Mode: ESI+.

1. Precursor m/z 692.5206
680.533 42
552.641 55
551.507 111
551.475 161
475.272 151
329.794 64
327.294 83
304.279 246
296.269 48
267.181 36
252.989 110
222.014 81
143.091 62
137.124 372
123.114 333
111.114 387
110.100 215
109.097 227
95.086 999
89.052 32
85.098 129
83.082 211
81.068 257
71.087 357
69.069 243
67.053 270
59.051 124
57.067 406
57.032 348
C37H75NO8P+; most likely C37H74NO8P as [M+H]+. No structure assigned. Estimated probability 0.90. Retention 26.2 min.
Peak assignments: 551.507 C35H67O4+; 551.475 C31H68O5P+; 222.014 C6H9NO6P+; 95.086 C7H11+; 71.087 C5H11+; 69.069 C5H9+; 67.053 C5H7+; 59.051 C3H7O+; 57.032 C3H5O+

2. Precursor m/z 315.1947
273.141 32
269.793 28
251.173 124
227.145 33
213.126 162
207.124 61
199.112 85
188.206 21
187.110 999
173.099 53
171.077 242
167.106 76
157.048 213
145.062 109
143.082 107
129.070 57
Likely CC(C)c1ccc2c(c1)C(=O)CC1C(C)(C(=O)O)CCCC21C or a close isomer (C20H26O3, [M+H]+). A better scan would help confirm this. Estimated probability 0.90. Retention 26.4 min.
Peak assignments: 213.126 C15H17O+; 199.112 C14H15O+; 187.110 C13H15O+; 167.106 C10H15O2+; 129.070 C10H9+
Candidates for C20H26O3 [M+H]+, with the chance of each: CC(C)c1ccc2c(c1)C(=O)CC1C(C)(C(=O)O)CCCC21C, p=27%; CC(C)c1ccc2c(c1)C(=O)CC1C(C)(OC=O)CCCC21C, p=10%; C=CCOc1ccc2c(c1)C1(C)CCCC(C)(C(=O)O)C1CC2, p=5%; not listed, p=58%

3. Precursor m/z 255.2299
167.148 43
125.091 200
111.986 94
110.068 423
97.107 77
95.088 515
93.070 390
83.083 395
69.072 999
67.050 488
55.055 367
C16H31O2+; most likely C16H30O2 as [M+H]+. No structure assigned. Much of the strong signal is not assigned to this ion. Retention 26.4 min.

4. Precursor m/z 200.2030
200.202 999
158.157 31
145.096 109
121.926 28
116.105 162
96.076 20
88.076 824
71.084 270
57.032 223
Best ion formula, uncertain: C12H26NO+. Estimated probability 0.66. Retention 26.4 min.
Peak assignments: 200.202 precursor; 116.105 C6H14NO+ (loss of C6H12); 88.076 C4H10NO+; 71.084 C5H11+; 57.032 C3H5O+
Candidates for C12H25NO [M+H]+, with the chance of each: Dodecanamide, CCCCCCCCCCCC(N)=O, p=46%; not listed, p=54%

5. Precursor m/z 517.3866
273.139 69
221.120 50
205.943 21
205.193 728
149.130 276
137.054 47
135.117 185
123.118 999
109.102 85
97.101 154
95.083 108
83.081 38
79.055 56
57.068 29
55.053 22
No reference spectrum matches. Tentative formulas, best first: C27H53N2O7+, score 0.15. Small ions: 123.118 C9H15+, 109.102 C8H13+, 97.101 C7H13+, 79.055 C6H7+. Retention 26.5 min.

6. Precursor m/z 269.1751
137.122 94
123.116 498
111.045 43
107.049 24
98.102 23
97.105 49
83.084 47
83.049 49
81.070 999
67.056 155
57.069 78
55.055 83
Best ion formula, uncertain: C15H25O4+. Estimated probability 0.55. Retention 26.6 min.
Peak assignments: 123.116 C9H15+; 111.045 C6H7O2+; 83.084 C6H11+; 83.049 C5H7O+; 81.070 C6H9+; 57.069 C4H9+; 55.055 C4H7+

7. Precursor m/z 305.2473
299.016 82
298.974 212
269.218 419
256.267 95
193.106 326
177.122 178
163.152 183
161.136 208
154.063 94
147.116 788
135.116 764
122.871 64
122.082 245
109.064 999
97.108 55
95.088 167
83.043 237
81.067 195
Best ion formula, uncertain: C20H33O2+. Estimated probability 0.73. Retention 26.6 min.
Peak assignments: 147.116 C11H15+; 135.116 C10H15+; 109.064 C7H9O+

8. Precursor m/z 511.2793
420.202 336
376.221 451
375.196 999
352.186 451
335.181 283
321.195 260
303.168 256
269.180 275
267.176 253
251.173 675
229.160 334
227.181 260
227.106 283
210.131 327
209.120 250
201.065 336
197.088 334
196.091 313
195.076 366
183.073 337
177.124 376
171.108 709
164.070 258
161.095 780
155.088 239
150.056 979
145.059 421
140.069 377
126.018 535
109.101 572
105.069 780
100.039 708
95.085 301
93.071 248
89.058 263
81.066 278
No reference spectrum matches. No formula scored well. Small ions: 145.059 C5H9N2O3+, 93.071 C7H9+, 89.058 C4H9O2+. Retention 26.6 min.

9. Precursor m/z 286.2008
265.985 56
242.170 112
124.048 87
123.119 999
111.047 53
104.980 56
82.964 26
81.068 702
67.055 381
Best ion formula, uncertain: C15H28NO4+. Much of the strong signal is not assigned to this ion. Retention 26.7 min.

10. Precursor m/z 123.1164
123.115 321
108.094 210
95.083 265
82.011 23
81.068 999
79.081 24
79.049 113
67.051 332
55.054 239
Best ion formula, uncertain: C9H15+. May be an in-source fragment. Estimated probability 0.85. Retention 26.7 min.
Peak assignments: 123.115 precursor; 81.068 C6H9+ (loss of C3H6); 55.054 C4H7+ (loss of C5H8)

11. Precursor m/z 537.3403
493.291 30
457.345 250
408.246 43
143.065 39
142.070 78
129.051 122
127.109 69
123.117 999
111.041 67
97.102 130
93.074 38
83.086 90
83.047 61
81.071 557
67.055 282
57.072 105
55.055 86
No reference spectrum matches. No formula scored well. Small ions: 97.102 C7H13+, 83.086 C6H11+, 81.071 C6H9+, 67.055 C5H7+, 55.055 C4H7+. Retention 26.7 min.

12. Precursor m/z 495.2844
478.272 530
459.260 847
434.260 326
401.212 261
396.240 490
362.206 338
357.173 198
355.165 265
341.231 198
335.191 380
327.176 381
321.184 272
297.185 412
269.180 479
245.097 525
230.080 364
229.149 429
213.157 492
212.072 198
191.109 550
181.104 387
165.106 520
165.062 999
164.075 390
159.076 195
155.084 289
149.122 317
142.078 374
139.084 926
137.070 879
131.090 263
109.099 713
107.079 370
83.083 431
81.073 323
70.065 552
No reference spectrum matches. No formula scored well. Precursor loses 2 H2O to 459.260. Small ions: 70.065 C4H8N+. Retention 26.8 min.

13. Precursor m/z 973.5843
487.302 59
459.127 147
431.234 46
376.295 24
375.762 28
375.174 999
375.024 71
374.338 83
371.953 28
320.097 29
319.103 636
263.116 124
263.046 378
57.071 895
Best ion formula, uncertain: C58H87O8P2+. Estimated probability 0.83. Retention 26.8 min.
Peak assignments: 57.071 C4H9+
Candidates for C29H43O4P [2M+H]+, with the chance of each: CC(C)(C)c1cc2c(c(C(C)(C)C)c1)OP(=O)(O)Oc1c(cc(C(C)(C)C)cc1C(C)(C)C)C2, p=30%; not listed, p=70%

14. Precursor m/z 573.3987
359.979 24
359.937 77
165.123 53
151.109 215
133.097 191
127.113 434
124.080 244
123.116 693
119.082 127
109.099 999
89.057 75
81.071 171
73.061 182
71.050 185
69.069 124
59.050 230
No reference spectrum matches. No formula scored well. Small ions: 127.113 C8H15O+, 81.071 C6H9+, 69.069 C5H9+, 59.050 C3H7O+. Retention 27.0 min.

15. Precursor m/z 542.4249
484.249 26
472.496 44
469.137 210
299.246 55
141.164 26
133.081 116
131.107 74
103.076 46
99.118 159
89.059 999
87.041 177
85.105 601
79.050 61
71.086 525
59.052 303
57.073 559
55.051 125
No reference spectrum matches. No formula scored well. Small ions: 99.118 C7H15+, 89.059 C4H9O2+, 71.086 C5H11+. Retention 27.0 min.

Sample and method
Species: Streptomyces sp.
MS platform: 6530A Q-TOF LC/MS
Preparation in this study: Bacterial extracts at 300 ng/uL, 2 uL injection, reverse phase C18 LC, positive electrospray ionization on an Agilent 6530A Q-TOF.
Study design: Extracts of environmental Streptomyces and Nocardia actinobacterial isolates from Mexico were profiled by LC-MS/MS for natural products discovery. The design is a survey of isolates without treatment groups.
This injection: latitude and longitude as deposited: 26.59 N, 102.03 W
Study: Mexican Actinobacterial Isolates
Accession: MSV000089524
